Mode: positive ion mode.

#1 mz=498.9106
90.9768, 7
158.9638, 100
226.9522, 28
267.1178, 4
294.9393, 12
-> Reads as inorganic or metal-containing ion. Retention time: 2335 s.

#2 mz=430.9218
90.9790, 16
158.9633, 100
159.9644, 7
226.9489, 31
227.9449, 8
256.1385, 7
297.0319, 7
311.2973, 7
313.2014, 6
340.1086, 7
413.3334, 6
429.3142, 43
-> Reads as inorganic or metal-containing ion. Retention time: 2344 s.

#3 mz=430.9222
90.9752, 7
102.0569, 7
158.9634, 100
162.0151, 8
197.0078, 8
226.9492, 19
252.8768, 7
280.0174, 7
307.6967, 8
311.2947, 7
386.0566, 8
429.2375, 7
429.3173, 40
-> Reads as inorganic or metal-containing ion. Retention time: 2343 s.

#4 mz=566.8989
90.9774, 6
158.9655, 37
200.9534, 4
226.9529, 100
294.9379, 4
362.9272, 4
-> Reads as inorganic or metal-containing ion. Retention time: 2354 s.

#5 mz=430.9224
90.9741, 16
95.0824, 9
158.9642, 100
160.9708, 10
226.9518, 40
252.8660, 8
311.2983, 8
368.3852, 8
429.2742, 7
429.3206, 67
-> Reads as inorganic or metal-containing ion. Retention time: 2345 s.

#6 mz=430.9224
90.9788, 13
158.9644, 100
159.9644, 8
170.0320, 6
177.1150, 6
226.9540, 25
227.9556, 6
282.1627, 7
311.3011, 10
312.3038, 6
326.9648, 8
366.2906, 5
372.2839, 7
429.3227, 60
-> Reads as inorganic or metal-containing ion. Retention time: 2352 s.

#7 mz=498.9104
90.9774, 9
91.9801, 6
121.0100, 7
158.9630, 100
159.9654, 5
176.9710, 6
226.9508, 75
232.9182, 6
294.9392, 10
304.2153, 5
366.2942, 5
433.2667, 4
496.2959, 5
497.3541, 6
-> Reads as inorganic or metal-containing ion. Retention time: 2343 s.

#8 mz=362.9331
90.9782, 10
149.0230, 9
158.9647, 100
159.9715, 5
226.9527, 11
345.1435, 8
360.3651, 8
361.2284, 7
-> Reads as inorganic or metal-containing ion. Retention time: 2336 s.

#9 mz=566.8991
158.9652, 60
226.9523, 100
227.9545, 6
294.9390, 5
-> Reads as inorganic or metal-containing ion. Retention time: 2353 s.

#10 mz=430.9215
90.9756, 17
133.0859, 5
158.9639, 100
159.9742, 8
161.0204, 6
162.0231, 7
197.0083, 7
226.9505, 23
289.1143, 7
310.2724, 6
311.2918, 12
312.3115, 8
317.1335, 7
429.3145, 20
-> Reads as inorganic or metal-containing ion. Retention time: 2340 s.

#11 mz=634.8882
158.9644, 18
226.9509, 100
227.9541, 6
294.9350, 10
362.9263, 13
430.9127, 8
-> Reads as inorganic or metal-containing ion. Retention time: 2344 s.

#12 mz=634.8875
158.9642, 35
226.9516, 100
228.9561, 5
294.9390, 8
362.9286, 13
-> Reads as inorganic or metal-containing ion. Retention time: 2339 s.

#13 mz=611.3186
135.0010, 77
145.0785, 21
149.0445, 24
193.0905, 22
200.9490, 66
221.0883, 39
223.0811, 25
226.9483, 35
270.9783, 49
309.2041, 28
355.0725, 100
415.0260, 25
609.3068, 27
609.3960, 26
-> Reads as siloxane background ion. A better scan would help confirm this. Retention time: 2337 s.

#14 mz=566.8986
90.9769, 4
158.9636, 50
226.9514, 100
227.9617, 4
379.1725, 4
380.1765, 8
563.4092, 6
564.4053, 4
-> Reads as inorganic or metal-containing ion. Retention time: 2335 s.

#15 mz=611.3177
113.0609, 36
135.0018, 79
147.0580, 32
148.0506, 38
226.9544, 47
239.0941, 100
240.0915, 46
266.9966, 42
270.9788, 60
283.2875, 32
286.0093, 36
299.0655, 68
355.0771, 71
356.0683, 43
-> Reads as siloxane background ion. A better scan would help confirm this. Retention time: 2341 s.

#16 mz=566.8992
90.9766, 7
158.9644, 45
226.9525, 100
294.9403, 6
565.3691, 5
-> Reads as inorganic or metal-containing ion. Retention time: 2346 s.

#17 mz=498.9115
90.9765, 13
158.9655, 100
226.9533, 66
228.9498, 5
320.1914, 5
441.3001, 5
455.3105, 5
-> Probably not a sample metabolite as such: salt cluster ion, C7H3O10F6Na6+. Retention time: 2334 s.

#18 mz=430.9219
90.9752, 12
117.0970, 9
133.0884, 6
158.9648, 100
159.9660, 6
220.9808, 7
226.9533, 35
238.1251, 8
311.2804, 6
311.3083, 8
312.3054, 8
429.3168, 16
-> Reads as inorganic or metal-containing ion. Retention time: 2338 s.

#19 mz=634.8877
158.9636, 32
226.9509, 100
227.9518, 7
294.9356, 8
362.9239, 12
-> Reads as inorganic or metal-containing ion. Retention time: 2340 s.

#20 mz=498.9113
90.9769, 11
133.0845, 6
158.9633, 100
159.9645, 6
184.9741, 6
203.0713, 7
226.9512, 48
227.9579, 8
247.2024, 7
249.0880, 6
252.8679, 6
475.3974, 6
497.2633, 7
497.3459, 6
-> Reads as inorganic or metal-containing ion. Retention time: 2340 s.

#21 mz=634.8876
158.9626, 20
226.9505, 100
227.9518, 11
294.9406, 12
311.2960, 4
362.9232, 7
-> Reads as inorganic or metal-containing ion. Retention time: 2341 s.

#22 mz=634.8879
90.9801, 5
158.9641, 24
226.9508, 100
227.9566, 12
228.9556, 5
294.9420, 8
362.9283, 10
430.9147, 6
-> Reads as inorganic or metal-containing ion. Retention time: 2336 s.

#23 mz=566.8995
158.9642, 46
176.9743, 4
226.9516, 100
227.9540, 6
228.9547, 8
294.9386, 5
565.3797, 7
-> Reads as inorganic or metal-containing ion. Retention time: 2344 s.

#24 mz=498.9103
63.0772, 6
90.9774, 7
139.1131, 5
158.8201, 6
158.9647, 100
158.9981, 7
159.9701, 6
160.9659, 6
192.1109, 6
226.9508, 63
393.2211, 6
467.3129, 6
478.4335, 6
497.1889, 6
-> Reads as inorganic or metal-containing ion. Retention time: 2337 s.

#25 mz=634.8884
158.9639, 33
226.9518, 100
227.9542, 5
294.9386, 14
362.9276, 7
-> Reads as inorganic or metal-containing ion. Retention time: 2353 s.

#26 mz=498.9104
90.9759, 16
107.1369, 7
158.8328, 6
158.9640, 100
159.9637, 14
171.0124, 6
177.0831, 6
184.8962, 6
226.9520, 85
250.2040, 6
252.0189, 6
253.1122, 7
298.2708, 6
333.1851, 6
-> Reads as inorganic or metal-containing ion. Retention time: 2338 s.

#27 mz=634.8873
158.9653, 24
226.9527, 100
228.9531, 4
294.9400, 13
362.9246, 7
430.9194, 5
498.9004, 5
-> Reads as inorganic or metal-containing ion. Retention time: 2349 s.

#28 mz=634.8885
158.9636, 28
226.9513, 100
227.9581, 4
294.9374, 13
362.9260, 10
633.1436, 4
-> Reads as inorganic or metal-containing ion. Retention time: 2337 s.

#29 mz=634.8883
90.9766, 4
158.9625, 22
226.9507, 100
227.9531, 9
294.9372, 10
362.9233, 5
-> Reads as inorganic or metal-containing ion. Retention time: 2351 s.

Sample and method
Sample origin: Pseudomonas aeruginosa
Mass spectrometer: maXis
Study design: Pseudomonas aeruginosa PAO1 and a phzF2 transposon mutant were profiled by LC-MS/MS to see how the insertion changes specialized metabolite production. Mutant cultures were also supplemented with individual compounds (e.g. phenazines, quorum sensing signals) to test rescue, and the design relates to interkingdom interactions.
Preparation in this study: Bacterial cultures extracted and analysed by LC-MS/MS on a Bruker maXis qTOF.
Strain: PAO1 phzF2 transposon mutant
Genotype: phzF2 transposon insertion mutant
Treatment: pyocyanin
Project: Paeruginosa PAO1 - PhzF2 metabolomics
Accession: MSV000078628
